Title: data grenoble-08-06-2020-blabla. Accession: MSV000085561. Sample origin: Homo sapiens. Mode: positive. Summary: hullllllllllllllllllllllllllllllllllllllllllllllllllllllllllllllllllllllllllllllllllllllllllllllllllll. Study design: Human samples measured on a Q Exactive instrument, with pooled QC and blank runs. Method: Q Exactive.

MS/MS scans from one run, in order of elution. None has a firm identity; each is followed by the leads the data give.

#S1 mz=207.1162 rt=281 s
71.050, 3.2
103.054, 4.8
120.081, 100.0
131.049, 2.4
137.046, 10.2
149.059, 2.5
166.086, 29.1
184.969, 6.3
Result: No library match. Ranked ion formulas (unconfirmed): C8H19N2O2S+ (50% of fragment height).

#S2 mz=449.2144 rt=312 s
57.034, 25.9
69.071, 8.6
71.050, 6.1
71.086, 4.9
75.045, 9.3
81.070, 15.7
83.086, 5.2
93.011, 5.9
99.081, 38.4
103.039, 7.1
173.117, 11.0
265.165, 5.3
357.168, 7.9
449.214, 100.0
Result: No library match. Formula: undetermined. By mass alone: 173.117 C9H17O3+, 103.039 C4H7O3+, 99.081 C6H11O+, 83.086 C6H11+, 81.070 C6H9+, 75.045 C3H7O2+, 71.086 C5H11+, 71.050 C4H7O+, 69.071 C5H9+.

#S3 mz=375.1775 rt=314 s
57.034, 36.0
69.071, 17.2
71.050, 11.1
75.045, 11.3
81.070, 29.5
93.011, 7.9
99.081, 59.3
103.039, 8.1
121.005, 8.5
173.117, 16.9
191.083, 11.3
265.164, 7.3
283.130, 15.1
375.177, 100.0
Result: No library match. Formula: undetermined. By mass alone: 103.039 C4H7O3+, 99.081 C6H11O+, 81.070 C6H9+, 75.045 C3H7O2+, 71.050 C4H7O+, 69.071 C5H9+.

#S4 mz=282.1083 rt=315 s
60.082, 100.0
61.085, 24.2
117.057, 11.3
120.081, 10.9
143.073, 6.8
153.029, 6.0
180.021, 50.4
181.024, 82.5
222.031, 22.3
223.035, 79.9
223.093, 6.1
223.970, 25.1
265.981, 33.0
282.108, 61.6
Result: The ion is C14H18ClN2O2+. The selected precursor is its M+1 isotope peak.

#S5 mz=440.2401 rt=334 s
60.081, 9.9 "C3H10N+"
67.055, 2.1
71.073, 2.6
81.070, 5.4 "C6H9+"
86.097, 30.8 "C5H12N+"
95.086, 3.9 "C7H11+"
104.107, 64.5 "C5H14NO+"
125.000, 16.4 "C2H6O4P+"
184.073, 68.0 "C5H15NO4P+"
257.174, 1.8
422.229, 3.0
440.240, 100.0 "C19H39NO8P+ (precursor)"
Result: A weak lead: PC 11:0, C19H38NO8P, [M+H]+.

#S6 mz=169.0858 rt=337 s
55.935, 7.6
67.055, 16.9 "C5H7+"
81.070, 14.6 "C6H9+ (loss of C3H4O3)"
95.086, 28.2 "C7H11+ (loss of C2H2O3)"
105.070, 18.5 "C8H9+ (loss of CH2O2 + H2O)"
109.065, 22.4 "C7H9O+ (loss of C2H4O2)"
123.080, 62.1 "C8H11O+ (loss of CH2O2)"
128.951, 35.0
133.065, 16.5 "C9H9O+ (loss of 2 H2O)"
146.030, 6.9
146.961, 35.3
151.075, 100.0 "C9H11O2+ (loss of H2O)"
151.111, 9.1
169.087, 35.5 "C9H13O3+ (precursor)"
Result: Likely formula C9H12O3 ([M+H]+, ion C9H13O3+).
Possible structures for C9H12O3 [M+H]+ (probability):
Epoxyoxophorone, CC1(C)CC(=O)C2OC2(C)C1=O, p=0.17
not listed, p=0.83

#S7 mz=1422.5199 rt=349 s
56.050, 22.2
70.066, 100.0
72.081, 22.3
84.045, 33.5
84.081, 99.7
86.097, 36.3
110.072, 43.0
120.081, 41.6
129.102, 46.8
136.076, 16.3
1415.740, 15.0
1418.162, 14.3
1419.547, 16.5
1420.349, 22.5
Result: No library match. Formula: undetermined. By mass alone: 136.076 C8H10NO+, 129.102 C6H13N2O+, 120.081 C8H10N+, 110.072 C5H8N3+, 86.097 C5H12N+, 84.081 C5H10N+, 84.045 C4H6NO+, 72.081 C4H10N+, 70.066 C4H8N+.

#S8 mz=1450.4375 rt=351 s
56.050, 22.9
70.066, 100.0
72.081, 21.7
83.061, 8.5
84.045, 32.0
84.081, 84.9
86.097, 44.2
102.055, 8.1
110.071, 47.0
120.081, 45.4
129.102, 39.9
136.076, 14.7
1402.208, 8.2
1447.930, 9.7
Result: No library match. Formula: undetermined. By mass alone: 136.076 C8H10NO+, 129.102 C6H13N2O+, 120.081 C8H10N+, 110.071 C5H8N3+, 102.055 C4H8NO2+, 86.097 C5H12N+, 84.081 C5H10N+, 84.045 C4H6NO+, 83.061 C4H7N2+, 72.081 C4H10N+, 70.066 C4H8N+.

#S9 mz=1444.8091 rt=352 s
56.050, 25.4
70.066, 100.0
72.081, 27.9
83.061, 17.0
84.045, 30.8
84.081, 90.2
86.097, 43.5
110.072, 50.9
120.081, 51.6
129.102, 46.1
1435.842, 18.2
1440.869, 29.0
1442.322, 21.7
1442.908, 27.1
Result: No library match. Formula: undetermined. By mass alone: 129.102 C6H13N2O+, 120.081 C8H10N+, 110.072 C5H8N3+, 86.097 C5H12N+, 84.081 C5H10N+, 84.045 C4H6NO+, 83.061 C4H7N2+, 72.081 C4H10N+, 70.066 C4H8N+.

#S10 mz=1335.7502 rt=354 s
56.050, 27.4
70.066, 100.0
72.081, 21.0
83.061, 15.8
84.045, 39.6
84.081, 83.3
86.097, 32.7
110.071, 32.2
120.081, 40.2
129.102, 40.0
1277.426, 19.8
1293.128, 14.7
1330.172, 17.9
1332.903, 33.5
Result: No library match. Formula: undetermined. By mass alone: 129.102 C6H13N2O+, 120.081 C8H10N+, 110.071 C5H8N3+, 86.097 C5H12N+, 84.081 C5H10N+, 84.045 C4H6NO+, 83.061 C4H7N2+, 72.081 C4H10N+, 70.066 C4H8N+.

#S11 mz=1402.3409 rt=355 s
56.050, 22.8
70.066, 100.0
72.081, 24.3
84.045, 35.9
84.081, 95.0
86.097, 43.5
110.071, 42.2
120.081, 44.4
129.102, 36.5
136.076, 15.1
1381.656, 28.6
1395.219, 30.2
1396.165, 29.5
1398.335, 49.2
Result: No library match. Formula: undetermined. By mass alone: 129.102 C6H13N2O+, 120.081 C8H10N+, 110.071 C5H8N3+, 86.097 C5H12N+, 84.081 C5H10N+, 84.045 C4H6NO+, 72.081 C4H10N+, 70.066 C4H8N+.

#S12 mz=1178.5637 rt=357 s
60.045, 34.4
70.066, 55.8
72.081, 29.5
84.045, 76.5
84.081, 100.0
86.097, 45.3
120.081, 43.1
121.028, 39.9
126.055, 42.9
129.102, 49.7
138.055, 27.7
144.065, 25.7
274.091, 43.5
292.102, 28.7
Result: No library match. Formula: undetermined. By mass alone: 144.065 C6H10NO3+, 129.102 C6H13N2O+, 126.055 C6H8NO2+, 120.081 C8H10N+, 86.097 C5H12N+, 84.081 C5H10N+, 84.045 C4H6NO+, 72.081 C4H10N+, 70.066 C4H8N+.

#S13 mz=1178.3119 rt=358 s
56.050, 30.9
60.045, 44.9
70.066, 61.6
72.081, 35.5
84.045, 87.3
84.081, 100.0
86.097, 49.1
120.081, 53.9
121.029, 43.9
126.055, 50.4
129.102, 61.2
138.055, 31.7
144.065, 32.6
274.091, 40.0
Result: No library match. Formula: undetermined. By mass alone: 144.065 C6H10NO3+, 138.055 C7H8NO2+, 129.102 C6H13N2O+, 126.055 C6H8NO2+, 120.081 C8H10N+, 86.097 C5H12N+, 84.081 C5H10N+, 84.045 C4H6NO+, 72.081 C4H10N+, 70.066 C4H8N+.

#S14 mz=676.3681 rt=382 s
86.097, 12.6 "C5H12N+"
107.086, 9.1 "C8H11+"
110.060, 55.8 "C6H8NO+"
145.101, 9.3 "C11H13+"
184.073, 28.8 "C9H12O4+•"
192.102, 10.1 "C11H14NO2+"
209.132, 14.8 "C16H17+"
227.142, 10.9
319.241, 15.3
337.252, 25.9
446.304, 14.0 "C27H42O5+•"
482.326, 12.5 "C30H44NO4+"
500.336, 100.0 "C27H48O8+•"
676.367, 55.5 "C36H54NO11+ (precursor)"
Result: Best ion formula, uncertain: C36H54NO11+.

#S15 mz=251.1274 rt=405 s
57.071, 2.6
135.044, 5.4 "C8H7O2+"
139.039, 10.2 "C7H7O3+"
153.054, 12.7 "C8H9O3+ (loss of C6H10O)"
209.117, 100.0 "C12H17O3+ (loss of C2H2O)"
251.126, 2.6 "C14H19O4+ (precursor)"
Result: Likely formula C14H18O4 ([M+H]+, ion C14H19O4+).

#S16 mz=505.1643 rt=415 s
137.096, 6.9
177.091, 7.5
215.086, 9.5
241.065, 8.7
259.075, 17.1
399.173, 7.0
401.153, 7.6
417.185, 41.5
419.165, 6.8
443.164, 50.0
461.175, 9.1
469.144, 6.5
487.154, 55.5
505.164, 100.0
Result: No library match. Formula: undetermined. Neutral losses: CO2 to 461.175, C3H2O3 to 419.165.

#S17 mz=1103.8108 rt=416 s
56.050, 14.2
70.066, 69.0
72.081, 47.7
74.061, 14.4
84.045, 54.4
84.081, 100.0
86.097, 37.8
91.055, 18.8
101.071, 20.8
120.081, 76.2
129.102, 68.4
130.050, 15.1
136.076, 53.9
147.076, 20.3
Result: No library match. Formula: undetermined. By mass alone: 136.076 C8H10NO+, 130.050 C5H8NO3+, 129.102 C6H13N2O+, 120.081 C8H10N+, 101.071 C4H9N2O+, 91.055 C7H7+, 86.097 C5H12N+, 84.081 C5H10N+, 84.045 C4H6NO+, 74.061 C3H8NO+, 72.081 C4H10N+, 70.066 C4H8N+.

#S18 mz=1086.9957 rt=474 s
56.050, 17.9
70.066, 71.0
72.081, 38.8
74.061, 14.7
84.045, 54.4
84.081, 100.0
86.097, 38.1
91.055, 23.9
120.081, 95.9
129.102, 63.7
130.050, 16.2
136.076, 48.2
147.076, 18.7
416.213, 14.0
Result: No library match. Formula: undetermined. By mass alone: 147.076 C5H11N2O3+, 136.076 C8H10NO+, 130.050 C5H8NO3+, 129.102 C6H13N2O+, 120.081 C8H10N+, 91.055 C7H7+, 86.097 C5H12N+, 84.081 C5H10N+, 84.045 C4H6NO+, 74.061 C3H8NO+, 72.081 C4H10N+, 70.066 C4H8N+.

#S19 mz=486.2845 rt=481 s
55.055, 5.6 "C4H7+"
56.050, 3.0 "C3H6N+"
58.029, 2.8 "C2H4NO+"
83.086, 6.0 "C6H11+"
102.055, 45.8 "C4H8NO2+"
107.049, 7.6 "C7H7O+"
135.080, 53.3 "C9H11O+"
167.085, 4.2 "C13H11+"
173.096, 2.9 "C12H13O+"
184.133, 43.0 "C10H18NO2+"
209.117, 22.9 "C12H17O3+"
218.118, 2.9 "C13H16NO2+"
468.272, 5.1
486.284, 100.0 "C28H40NO6+ (precursor)"
Result: Best ion formula, uncertain: C28H40NO6+.
Possible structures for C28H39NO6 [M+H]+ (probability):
CC(C)(c1ccc(OCC(O)CO)cc1)c1ccc(OCC(O)CN(C=O)C2CCCCC2)cc1 (in silico), p=0.10
not listed, p=0.90

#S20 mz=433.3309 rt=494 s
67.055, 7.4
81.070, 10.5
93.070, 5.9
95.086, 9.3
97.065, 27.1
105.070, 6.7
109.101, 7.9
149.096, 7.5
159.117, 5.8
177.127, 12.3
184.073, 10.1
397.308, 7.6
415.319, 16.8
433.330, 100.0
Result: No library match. Formula: undetermined. By mass alone: 159.117 C12H15+, 149.096 C10H13O+, 109.101 C8H13+, 105.070 C8H9+, 97.065 C6H9O+, 95.086 C7H11+, 93.070 C7H9+, 81.070 C6H9+, 67.055 C5H7+.

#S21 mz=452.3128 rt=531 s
55.055, 2.9
60.082, 13.3 "C3H10N+"
69.070, 2.2
71.073, 3.5
86.097, 29.0 "C5H12N+"
98.984, 2.1
104.107, 100.0 "C5H14NO+"
125.000, 20.9 "C2H6O4P+"
184.073, 25.1 "C5H15NO4P+"
452.312, 85.1 "C22H47NO6P+ (precursor)"
Result: Likely formula C22H46NO6P ([M+H]+, ion C22H47NO6P+). Class: Glycerophospholipids.

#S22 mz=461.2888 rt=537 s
93.070, 5.9 "C7H9+"
95.086, 5.0 "C7H11+"
99.044, 7.0 "C5H7O2+"
107.086, 4.9 "C8H11+"
109.101, 9.1 "C8H13+"
121.101, 6.8 "C9H13+"
145.101, 9.5 "C11H13+"
147.117, 6.5 "C11H15+"
155.085, 9.3 "C12H11+"
173.096, 14.4 "C12H13O+"
251.179, 21.9
269.189, 25.5
287.200, 20.6
461.288, 100.0 "C27H41O6+ (precursor)"
Result: Likely formula C27H40O6 ([M+H]+, ion C27H41O6+).

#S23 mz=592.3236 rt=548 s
58.066, 9.8 "C3H8N+"
59.074, 10.0
60.081, 14.3 "C3H10N+"
71.074, 5.0
86.097, 47.5 "C5H12N+"
104.107, 96.4 "C5H14NO+"
125.000, 21.6 "C2H6O4P+"
184.073, 100.0 "C5H15NO4P+"
256.094, 5.3
399.165, 4.1
439.196, 5.1
447.236, 14.0 "C18H40O10P+"
479.226, 6.2
592.324, 52.9 "C28H51NO10P+ (precursor)"
Result: [M+H]+ of C28H50NO10P; a weak lead is 2-(prostaglandin H2)-glycero-3-phosphocholine, CCCCCC(O)C=CC1C2CC(OO2)C1CC=CCCCC(=O)OC(CO)COP(=O)([O-])OCC[N+](C)(C)C or something close to it. Class: Fatty Acyls.
Possible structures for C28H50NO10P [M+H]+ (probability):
2-(prostaglandin H2)-glycero-3-phosphocholine, CCCCCC(O)C=CC1C2CC(OO2)C1CC=CCCCC(=O)OC(CO)COP(=O)([O-])OCC[N+](C)(C)C, p=0.16
2-(prostaglandin E2)-glycero-3-phosphocholine, CCCCCC(O)C=CC1C(O)CC(=O)C1CC=CCCCC(=O)OC(CO)COP(=O)([O-])OCC[N+](C)(C)C, p=0.12
not listed, p=0.72

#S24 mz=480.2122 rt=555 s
86.097, 4.9 "C5H12N+"
96.081, 4.3 "C6H10N+"
104.107, 5.4 "C5H14NO+"
122.096, 3.5 "C8H12N+"
124.076, 4.6 "C7H10NO+"
134.060, 8.2 "C8H8NO+"
152.070, 53.4 "C8H10NO2+"
166.086, 3.8 "C9H12NO2+"
184.073, 7.0 "C9H12O4+•"
194.081, 32.7 "C10H12NO3+"
227.117, 18.4 "C14H15N2O+"
287.138, 41.6
299.138, 66.4
480.212, 100.0 "C26H30N3O6+ (precursor)"
Result: Likely formula C26H29N3O6 ([M+H]+, ion C26H30N3O6+). Class: Tetrapyrroles and derivatives.
Possible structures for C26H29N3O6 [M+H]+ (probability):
C=CC1=C(C)C(=O)NC1=Cc1[nH]c(Cc2[nH]c(C=O)c(C)c2CCC(=O)O)c(CCC(=O)O)c1C, p=0.15
C=CC1=C(C)C(=Cc2[nH]c(Cc3[nH]c(C=O)c(C)c3CCC(=O)O)c(CCC(=O)O)c2C)NC1=O, p=0.15
not listed, p=0.70

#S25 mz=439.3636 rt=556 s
60.056, 5.2
69.070, 3.3 "C5H9+"
70.066, 28.4 "C4H8N+"
72.081, 3.0 "C4H10N+"
112.087, 7.8 "C5H10N3+"
115.087, 4.9 "C5H11N2O+"
116.071, 11.5 "C5H10NO2+"
130.098, 3.0 "C5H12N3O+"
158.092, 16.6 "C6H12N3O2+"
175.119, 10.4 "C6H15N4O2+"
359.165, 3.0
380.315, 6.3 "C21H40N4O2+•"
422.335, 3.5
439.363, 100.0 "C24H47N4O3+ (precursor)"
Result: A weak lead: FA 18:1 amide of arginine, C24H46N4O3, [M+H]+.

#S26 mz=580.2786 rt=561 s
58.066, 1.2
60.082, 4.2 "C3H10N+"
71.074, 3.6
86.097, 19.1 "C5H12N+"
104.107, 54.2 "C5H14NO+"
146.982, 1.5
184.073, 3.1
521.204, 1.2
580.278, 100.0 "C28H48KNO7P+ (precursor)"
Result: A weak lead: LPC 20:5, C28H48NO7P, [M+K]+.

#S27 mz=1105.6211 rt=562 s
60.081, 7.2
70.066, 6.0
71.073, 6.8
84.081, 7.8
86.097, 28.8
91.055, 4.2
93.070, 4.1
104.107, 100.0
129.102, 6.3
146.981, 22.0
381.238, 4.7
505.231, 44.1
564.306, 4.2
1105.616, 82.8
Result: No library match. Formula: undetermined. By mass alone: 129.102 C6H13N2O+, 104.107 C5H14NO+, 86.097 C5H12N+, 84.081 C5H10N+, 70.066 C4H8N+, 60.081 C3H10N+.

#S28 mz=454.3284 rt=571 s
57.071, 2.6
60.082, 12.2 "C3H10N+"
71.073, 3.3
86.097, 29.0 "C5H12N+"
104.107, 100.0 "C5H14NO+"
125.000, 15.9 "C2H6O4P+"
184.073, 21.5 "C5H15NO4P+"
454.328, 88.0 "C22H49NO6P+ (precursor)"
Result: Likely the lipid LPC O-14:0 (C22H48NO6P, [M+H]+).

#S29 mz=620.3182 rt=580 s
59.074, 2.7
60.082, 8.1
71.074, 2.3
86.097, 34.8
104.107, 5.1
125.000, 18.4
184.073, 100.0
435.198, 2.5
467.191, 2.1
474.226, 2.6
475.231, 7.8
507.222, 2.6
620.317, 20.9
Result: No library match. Formula: undetermined. By mass alone: 104.107 C5H14NO+, 86.097 C5H12N+.
